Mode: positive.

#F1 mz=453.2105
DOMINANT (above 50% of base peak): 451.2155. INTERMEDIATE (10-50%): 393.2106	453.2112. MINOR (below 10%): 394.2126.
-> The ion is C18H38KO10+. This ion alone may not settle the call. Some main peaks are unassigned, so the spectrum may be mixed. Retention 157 s.

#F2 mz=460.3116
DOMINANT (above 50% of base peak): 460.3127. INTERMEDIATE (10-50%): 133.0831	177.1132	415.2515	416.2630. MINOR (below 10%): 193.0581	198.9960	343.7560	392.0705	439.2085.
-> Ion formula probably C20H46NO10+. This scan alone may not settle the call. Retention 157 s.

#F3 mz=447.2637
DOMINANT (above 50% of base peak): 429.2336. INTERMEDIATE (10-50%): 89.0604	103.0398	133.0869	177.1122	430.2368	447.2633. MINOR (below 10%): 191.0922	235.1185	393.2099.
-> Low-mass fragments fit 103.0398 C4H7O3+, 89.0604 C4H9O2+. No formula scored well. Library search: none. Retention 158 s.

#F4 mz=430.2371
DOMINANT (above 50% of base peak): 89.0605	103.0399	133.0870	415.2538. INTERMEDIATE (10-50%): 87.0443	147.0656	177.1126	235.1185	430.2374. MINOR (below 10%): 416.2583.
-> Low-mass fragments fit 89.0605 C4H9O2+, 87.0443 C4H7O2+. No formula scored well. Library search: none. Retention 159 s.

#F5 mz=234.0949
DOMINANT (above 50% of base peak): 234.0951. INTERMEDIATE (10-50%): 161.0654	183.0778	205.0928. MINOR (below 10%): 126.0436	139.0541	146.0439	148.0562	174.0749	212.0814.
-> No formula scored well. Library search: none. Retention 159 s.

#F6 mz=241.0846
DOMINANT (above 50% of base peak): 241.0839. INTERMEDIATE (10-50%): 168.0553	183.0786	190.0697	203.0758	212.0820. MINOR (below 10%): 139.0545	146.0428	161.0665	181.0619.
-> No formula scored well. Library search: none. Retention 160 s.

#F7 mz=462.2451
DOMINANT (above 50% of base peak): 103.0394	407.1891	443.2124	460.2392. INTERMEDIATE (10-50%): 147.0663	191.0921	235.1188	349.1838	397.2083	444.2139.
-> Low-mass fragments fit 103.0394 C4H7O3+. No formula scored well. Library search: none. Retention 161 s.

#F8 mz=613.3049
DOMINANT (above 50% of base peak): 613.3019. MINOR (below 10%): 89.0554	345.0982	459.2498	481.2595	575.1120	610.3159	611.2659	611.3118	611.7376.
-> Ion formula probably C25H50NaO15+. This ion alone may not settle the call. Retention 161 s.

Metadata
Source: Homo sapiens
Acquired on: maXis
Study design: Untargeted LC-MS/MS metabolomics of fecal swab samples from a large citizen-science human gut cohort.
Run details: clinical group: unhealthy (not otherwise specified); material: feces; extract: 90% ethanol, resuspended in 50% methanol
Data set: AmericanGut3K dataset
